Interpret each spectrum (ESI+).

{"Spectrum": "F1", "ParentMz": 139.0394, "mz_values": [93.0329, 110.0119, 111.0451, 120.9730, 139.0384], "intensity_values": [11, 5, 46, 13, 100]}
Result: Composition C7H7O3+; not identified further. This scan alone may not settle the call. RT 57 s.

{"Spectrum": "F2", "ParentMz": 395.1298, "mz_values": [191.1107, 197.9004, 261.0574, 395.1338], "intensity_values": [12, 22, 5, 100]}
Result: Tentative composition C17H24NaO9+. This scan alone may not settle the call. RT 112 s.

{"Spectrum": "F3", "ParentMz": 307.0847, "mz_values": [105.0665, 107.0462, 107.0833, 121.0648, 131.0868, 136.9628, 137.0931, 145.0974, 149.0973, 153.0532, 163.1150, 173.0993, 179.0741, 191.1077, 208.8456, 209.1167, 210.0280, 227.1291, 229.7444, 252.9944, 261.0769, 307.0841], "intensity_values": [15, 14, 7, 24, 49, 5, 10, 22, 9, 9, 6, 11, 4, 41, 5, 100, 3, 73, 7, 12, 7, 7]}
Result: Composition C12H19O7S+; not identified further. This scan alone may not settle the call. RT 120 s.

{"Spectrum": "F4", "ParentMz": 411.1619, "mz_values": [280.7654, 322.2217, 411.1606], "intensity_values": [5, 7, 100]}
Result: Tentative composition C18H28NaO9+. This ion alone may not settle the call. RT 120 s.

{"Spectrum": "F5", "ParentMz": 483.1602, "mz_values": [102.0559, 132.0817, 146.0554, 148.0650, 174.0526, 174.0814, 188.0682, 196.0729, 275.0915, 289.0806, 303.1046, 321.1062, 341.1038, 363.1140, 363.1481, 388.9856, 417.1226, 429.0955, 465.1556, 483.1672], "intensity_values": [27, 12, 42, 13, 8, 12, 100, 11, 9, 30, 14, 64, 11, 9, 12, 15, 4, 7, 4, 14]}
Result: Neutral losses: C6H10O5 to 321.1062. Fragments with one fitting formula: 132.0817 C9H10N+, 102.0559 C4H8NO2+. RT 122 s.

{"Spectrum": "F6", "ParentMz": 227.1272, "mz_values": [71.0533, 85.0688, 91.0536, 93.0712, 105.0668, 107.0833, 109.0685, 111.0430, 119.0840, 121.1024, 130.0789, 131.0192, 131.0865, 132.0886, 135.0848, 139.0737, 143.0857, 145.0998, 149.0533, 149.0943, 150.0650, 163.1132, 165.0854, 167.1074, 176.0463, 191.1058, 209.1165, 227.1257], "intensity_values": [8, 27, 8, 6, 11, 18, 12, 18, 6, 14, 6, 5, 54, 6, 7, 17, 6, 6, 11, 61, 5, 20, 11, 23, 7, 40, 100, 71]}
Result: Neutral losses: H2O to 209.1165, 2 H2O to 191.1058. Fragments with one fitting formula: 167.1074 C10H15O2+, 91.0536 C7H7+. RT 132 s.

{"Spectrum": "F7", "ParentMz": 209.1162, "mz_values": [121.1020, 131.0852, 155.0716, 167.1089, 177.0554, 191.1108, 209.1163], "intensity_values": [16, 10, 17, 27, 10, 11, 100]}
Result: Composition C12H17O3+; not identified further. This scan alone may not settle the call. RT 132 s.

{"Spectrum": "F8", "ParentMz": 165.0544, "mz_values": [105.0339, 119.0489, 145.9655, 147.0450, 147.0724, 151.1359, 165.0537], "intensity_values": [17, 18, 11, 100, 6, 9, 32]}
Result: Composition C9H9O3+; not identified further. This scan alone may not settle the call. RT 142 s.

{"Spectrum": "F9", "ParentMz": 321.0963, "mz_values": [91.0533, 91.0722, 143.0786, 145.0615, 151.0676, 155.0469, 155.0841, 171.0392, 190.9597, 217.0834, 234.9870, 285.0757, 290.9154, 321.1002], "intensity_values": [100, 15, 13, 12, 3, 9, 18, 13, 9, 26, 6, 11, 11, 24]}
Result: Neutral losses: 2 H2O to 285.0757. Fragments with one fitting formula: 171.0392 C6H7N2O4+. RT 153 s.

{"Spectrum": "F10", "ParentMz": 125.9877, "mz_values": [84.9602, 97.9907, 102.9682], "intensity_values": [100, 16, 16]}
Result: Reads as inorganic or metal-containing ion. RT 164 s.

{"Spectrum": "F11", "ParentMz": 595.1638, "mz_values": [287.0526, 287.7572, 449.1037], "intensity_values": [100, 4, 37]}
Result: Tentative composition C27H31O15+. This scan alone may not settle the call. RT 165 s.

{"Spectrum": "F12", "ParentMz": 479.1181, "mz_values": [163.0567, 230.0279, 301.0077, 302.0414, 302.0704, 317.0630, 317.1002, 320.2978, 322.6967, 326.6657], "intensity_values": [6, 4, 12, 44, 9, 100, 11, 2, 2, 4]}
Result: Tentative composition C22H23O12+. This scan alone may not settle the call. RT 173 s.

{"Spectrum": "F13", "ParentMz": 156.1375, "mz_values": [72.0251, 72.0805, 85.0639, 98.0575, 126.0654], "intensity_values": [8, 100, 10, 13, 12], "assignment": ["", "C4H10N+ (loss of C5H8O)", "C5H9O+ (loss of C4H9N)", "", ""]}
Result: Likely formula C9H17NO ([M+H]+, ion C9H18NO+). RT 188 s.
Structure candidates for C9H17NO [M+H]+, most likely first: 3-methyl-1-pyrrolidin-1-ylbutan-1-one, CC(C)CC(=O)N1CCCC1 0.06; 2-(1-pyrrolidinyl)-3-pentanone, CCC(=O)C(C)N1CCCC1 0.05; none of these 0.89

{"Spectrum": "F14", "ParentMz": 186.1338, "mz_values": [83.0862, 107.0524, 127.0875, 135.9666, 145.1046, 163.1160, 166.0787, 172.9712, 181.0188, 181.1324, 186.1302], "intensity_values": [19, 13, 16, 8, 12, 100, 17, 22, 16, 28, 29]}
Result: Unassigned. RT 196 s.

{"Spectrum": "F15", "ParentMz": 315.0855, "mz_values": [117.0312, 123.0401, 135.0425, 145.0268, 161.0610, 163.0393, 163.0689, 164.0434, 165.0520, 205.0464, 279.0611, 315.0860], "intensity_values": [3, 4, 7, 10, 7, 100, 4, 3, 2, 12, 2, 22], "assignment": ["", "", "", "", "", "C9H7O3+", "", "", "", "", "", "C17H15O6+ (precursor)"]}
Result: Likely formula C17H14O6 ([M+H]+, ion C17H15O6+). This scan alone may not settle the call. RT 227 s.

{"Spectrum": "F16", "ParentMz": 278.1893, "mz_values": [79.0520, 91.0524, 105.0668, 117.0700, 155.0866, 168.0625, 178.0789, 178.1019, 179.0848, 189.0690, 190.0735, 191.0851, 203.0856, 205.1020, 206.1139, 216.0956, 229.0731, 232.9679, 233.1325, 234.1376, 239.9745, 246.0983, 250.8867, 278.1907], "intensity_values": [2, 12, 6, 6, 2, 2, 4, 2, 3, 3, 2, 13, 2, 2, 2, 1, 1, 1, 19, 2, 2, 3, 1, 100], "assignment": ["", "", "", "C9H9+", "", "", "", "", "C14H11+ (loss of C6H13N)", "", "", "C15H11+ (loss of C5H13N)", "", "C16H13+ (loss of C4H11N)", "", "", "", "", "C18H17+ (loss of C2H7N)", "", "", "", "", "C20H24N+ (precursor)"]}
Result: Composition C20H24N+; not identified further. This scan alone may not settle the call. RT 238 s.

{"Spectrum": "F17", "ParentMz": 244.1901, "mz_values": [156.1779, 163.1559, 178.0410, 226.1801, 244.1874], "intensity_values": [11, 9, 17, 100, 11], "assignment": ["", "", "", "C13H24NO2+ (loss of H2O)", ""]}
Result: Likely formula C13H25NO3 ([M+H]+, ion C13H26NO3+). RT 240 s.

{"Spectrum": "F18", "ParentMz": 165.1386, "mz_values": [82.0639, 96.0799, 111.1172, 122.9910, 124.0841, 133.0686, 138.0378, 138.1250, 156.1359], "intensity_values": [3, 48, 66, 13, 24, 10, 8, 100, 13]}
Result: Tentative composition C10H17N2+. This scan alone may not settle the call. Much of the strong signal is not assigned to this ion. RT 250 s.

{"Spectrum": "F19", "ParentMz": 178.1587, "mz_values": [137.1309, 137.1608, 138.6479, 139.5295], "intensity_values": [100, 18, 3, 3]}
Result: Composition C12H20N+; not identified further. This ion alone may not settle the call. Much of the strong signal is not assigned to this ion. RT 259 s.

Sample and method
Organism: Rosmarinus officinalis
MS platform: Maxis II qTOF
Sample: material: flower; setting: plant zone 4; method: Maxis II qTOF
Study: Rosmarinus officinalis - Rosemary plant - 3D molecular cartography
